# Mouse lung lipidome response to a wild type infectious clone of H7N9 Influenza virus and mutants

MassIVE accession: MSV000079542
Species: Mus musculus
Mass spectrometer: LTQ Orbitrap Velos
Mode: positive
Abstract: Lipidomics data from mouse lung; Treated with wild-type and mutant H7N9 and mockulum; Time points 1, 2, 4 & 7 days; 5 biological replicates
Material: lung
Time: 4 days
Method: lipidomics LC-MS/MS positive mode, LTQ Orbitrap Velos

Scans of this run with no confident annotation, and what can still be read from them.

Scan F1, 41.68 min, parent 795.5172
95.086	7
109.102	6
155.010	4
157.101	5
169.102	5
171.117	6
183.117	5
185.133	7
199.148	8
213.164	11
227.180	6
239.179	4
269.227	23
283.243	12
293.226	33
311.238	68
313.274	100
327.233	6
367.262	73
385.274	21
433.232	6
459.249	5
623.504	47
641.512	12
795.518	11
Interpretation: C44H76O10P+; most likely C44H77O11P as [M+H-H2O]+. No structure assigned. Class: Glycerophospholipids. Confidence 0.95.
Fragment ions: 95.086 = C7H11+; 109.102 = C8H13+; 155.010 = C3H8O5P+; 157.101 = C12H13+; 169.102 = C13H13+; 171.117 = C13H15+; 183.117 = C14H15+; 185.133 = C14H17+; 199.148 = C15H19+; 213.164 = C16H21+; 227.180 = C17H23+; 239.179 = C18H23+; 269.227 = C20H29+; 283.243 = C21H31+; 293.226 = C22H29+; 311.238 = C22H31O+; 313.274 = C19H37O3+; 327.233 = C22H31O2+; 459.249 = C23H40O7P+; 795.518 = precursor

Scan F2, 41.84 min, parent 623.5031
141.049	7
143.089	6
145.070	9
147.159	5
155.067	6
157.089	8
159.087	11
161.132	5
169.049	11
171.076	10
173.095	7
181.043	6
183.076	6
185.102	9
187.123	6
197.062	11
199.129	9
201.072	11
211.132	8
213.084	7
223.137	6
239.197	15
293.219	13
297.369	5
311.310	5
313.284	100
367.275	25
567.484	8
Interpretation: Ion formula C41H67O4+; adduct and structure open. A better scan would help confirm this. Some main peaks are unassigned, so the spectrum may be mixed.

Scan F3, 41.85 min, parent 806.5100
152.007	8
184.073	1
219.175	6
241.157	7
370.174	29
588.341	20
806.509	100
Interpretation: Tentatively CC(C)Cc1cc(Cn2c(=O)n(Cc3cc(CC(C)C)c(O)c(C(C)(C)C)c3)c(=O)n(Cc3cc(CC(C)C)c(O)c(C(C)(C)C)c3)c2=O)cc(C(C)(C)C)c1O or a related isomer (C48H69N3O6, [M+Na]+). Class: Benzene and substituted derivatives. Confidence 0.51.
Candidates for C48H69N3O6 [M+Na]+, with the chance of each: Irganox 3114, CC(C)(C)c1cc(Cn2c(=O)n(Cc3cc(C(C)(C)C)c(O)c(C(C)(C)C)c3)c(=O)n(Cc3cc(C(C)(C)C)c(O)c(C(C)(C)C)c3)c2=O)cc(C(C)(C)C)c1O: 0.30; CC(C)Cc1cc(Cn2c(=O)n(Cc3cc(CC(C)C)c(O)c(C(C)(C)C)c3)c(=O)n(Cc3cc(CC(C)C)c(O)c(C(C)(C)C)c3)c2=O)cc(C(C)(C)C)c1O: 0.03; other: 0.67
Fragment ions: 152.007 = C3H3N3NaO3+; 184.073 = C10H11NNaO+; 219.175 = C15H23O+; 241.157 = C15H22NaO+; 370.174 = C18H25N3NaO4+; 806.509 = precursor

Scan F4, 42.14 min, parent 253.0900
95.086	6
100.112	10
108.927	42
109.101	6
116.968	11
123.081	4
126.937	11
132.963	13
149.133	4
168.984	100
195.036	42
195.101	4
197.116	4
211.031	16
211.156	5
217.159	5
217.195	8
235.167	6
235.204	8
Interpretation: Small ions: 109.101 C8H13+, 95.086 C7H11+.

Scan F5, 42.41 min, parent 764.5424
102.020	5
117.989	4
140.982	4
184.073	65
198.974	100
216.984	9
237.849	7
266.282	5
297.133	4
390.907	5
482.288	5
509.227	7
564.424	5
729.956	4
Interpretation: Tentatively the lipid PS 34:0 (C40H78NO10P, [M+H]+). Confidence 0.67.
Fragment ions: 102.020 = C3H4NO3+; 184.073 = C5H15NO4P+; 297.133 = C15H21O6+; 482.288 = C22H45NO8P+

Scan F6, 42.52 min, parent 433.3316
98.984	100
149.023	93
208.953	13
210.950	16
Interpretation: Best ion formula, uncertain: C27H45O4+. Some main peaks are unassigned, so the spectrum may be mixed.

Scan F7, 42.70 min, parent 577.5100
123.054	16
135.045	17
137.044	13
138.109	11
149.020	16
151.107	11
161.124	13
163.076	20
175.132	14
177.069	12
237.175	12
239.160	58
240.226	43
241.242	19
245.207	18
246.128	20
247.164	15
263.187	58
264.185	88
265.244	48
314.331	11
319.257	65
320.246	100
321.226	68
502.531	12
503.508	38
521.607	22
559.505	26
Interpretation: Not annotated.

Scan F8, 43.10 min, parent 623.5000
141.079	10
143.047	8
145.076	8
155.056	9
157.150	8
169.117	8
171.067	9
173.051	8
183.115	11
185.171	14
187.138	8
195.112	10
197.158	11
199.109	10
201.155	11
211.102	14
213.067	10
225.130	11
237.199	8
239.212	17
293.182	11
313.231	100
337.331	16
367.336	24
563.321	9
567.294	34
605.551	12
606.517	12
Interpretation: Best ion formula, uncertain: C39H68NaO4+. Another ion of the same compound would help confirm this. Some main peaks are unassigned, so the spectrum may be mixed.

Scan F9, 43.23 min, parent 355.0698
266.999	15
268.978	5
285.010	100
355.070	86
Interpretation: Reads as siloxane background ion. Confidence 0.95.

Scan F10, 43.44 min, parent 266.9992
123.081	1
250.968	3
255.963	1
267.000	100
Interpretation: Reads as inorganic or metal-containing ion. A better scan would help confirm this. Confidence 0.78.

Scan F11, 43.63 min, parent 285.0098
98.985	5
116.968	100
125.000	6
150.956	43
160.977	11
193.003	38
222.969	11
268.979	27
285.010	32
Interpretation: Reads as inorganic or metal-containing ion. Confidence 0.80.

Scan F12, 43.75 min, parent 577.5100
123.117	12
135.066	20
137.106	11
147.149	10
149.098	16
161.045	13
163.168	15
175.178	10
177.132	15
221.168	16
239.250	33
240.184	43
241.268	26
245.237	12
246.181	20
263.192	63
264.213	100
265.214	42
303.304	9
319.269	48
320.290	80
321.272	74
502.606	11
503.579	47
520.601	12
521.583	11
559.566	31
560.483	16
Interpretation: Precursor loses NH3 to 560.483. Small ions: 147.149 C7H19N2O+, 123.117 C9H15+.

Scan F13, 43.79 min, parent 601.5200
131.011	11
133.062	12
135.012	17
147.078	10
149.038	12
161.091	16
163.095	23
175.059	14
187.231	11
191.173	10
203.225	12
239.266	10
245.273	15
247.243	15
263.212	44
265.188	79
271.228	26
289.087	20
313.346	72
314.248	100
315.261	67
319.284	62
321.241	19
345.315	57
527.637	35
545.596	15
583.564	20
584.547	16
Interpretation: Best ion formula, uncertain: C39H69O4+. A better scan would help confirm this.

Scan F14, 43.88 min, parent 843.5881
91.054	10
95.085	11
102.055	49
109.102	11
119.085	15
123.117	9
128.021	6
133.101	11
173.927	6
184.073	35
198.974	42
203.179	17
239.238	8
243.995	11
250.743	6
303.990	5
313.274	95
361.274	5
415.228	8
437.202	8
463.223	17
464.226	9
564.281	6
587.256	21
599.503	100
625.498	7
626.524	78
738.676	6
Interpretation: Small ions: 133.101 C10H13+, 123.117 C9H15+, 119.085 C9H11+, 109.102 C8H13+, 102.055 C4H8NO2+, 95.085 C7H11+, 91.054 C7H7+.

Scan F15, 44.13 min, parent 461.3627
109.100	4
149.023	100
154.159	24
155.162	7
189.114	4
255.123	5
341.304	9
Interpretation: Best ion formula, uncertain: C29H49O4+. Another ion of the same compound would help confirm this. Confidence 0.68.
Fragment ions: 149.023 = C8H5O3+; 341.304 = C21H41O3+

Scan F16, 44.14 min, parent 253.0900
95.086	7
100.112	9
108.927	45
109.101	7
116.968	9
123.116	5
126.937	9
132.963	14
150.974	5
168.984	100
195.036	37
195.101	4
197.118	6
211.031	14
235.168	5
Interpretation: Small ions: 109.101 C8H13+, 95.086 C7H11+.

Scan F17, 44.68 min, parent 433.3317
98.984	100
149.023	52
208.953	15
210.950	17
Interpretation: Best ion formula, uncertain: C27H45O4+. Some main peaks are unassigned, so the spectrum may be mixed.

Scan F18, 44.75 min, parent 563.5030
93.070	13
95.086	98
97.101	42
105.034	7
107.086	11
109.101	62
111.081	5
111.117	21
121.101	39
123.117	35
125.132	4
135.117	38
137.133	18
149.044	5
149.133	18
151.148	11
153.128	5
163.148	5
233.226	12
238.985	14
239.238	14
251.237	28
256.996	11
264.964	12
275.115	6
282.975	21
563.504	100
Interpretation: Best ion formula, uncertain: C36H67O4+.
Fragment ions: 93.070 = C7H9+; 95.086 = C7H11+; 97.101 = C7H13+; 105.034 = C7H5O+; 107.086 = C8H11+; 109.101 = C8H13+; 111.081 = C7H11O+; 111.117 = C8H15+; 121.101 = C9H13+; 123.117 = C9H15+; 125.132 = C9H17+; 135.117 = C10H15+; 137.133 = C10H17+; 149.133 = C11H17+; 151.148 = C11H19+; 153.128 = C10H17O+; 163.148 = C12H19+; 233.226 = C17H29+; 239.238 = C16H31O+; 251.237 = C17H31O+; 563.504 = precursor

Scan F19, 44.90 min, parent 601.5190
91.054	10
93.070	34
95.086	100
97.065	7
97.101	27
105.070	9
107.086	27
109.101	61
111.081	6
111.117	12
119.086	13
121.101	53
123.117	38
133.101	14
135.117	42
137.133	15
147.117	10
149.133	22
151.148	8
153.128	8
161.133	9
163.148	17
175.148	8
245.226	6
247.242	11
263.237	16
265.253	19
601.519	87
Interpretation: C39H69O4+; most likely C39H70O5 as [M+H-H2O]+. No structure assigned. Confidence 0.83.
Fragment ions: 91.054 = C7H7+; 93.070 = C7H9+; 95.086 = C7H11+; 97.065 = C6H9O+; 97.101 = C7H13+; 105.070 = C8H9+; 107.086 = C8H11+; 109.101 = C8H13+; 111.081 = C7H11O+; 111.117 = C8H15+; 119.086 = C9H11+; 121.101 = C9H13+; 123.117 = C9H15+; 133.101 = C10H13+; 135.117 = C10H15+; 137.133 = C10H17+; 147.117 = C11H15+; 149.133 = C11H17+; 151.148 = C11H19+; 153.128 = C10H17O+; 161.133 = C12H17+; 163.148 = C12H19+; 175.148 = C13H19+; 245.226 = C18H29+; 247.242 = C18H31+; 263.237 = C18H31O+; 265.253 = C18H33O+; 601.519 = precursor
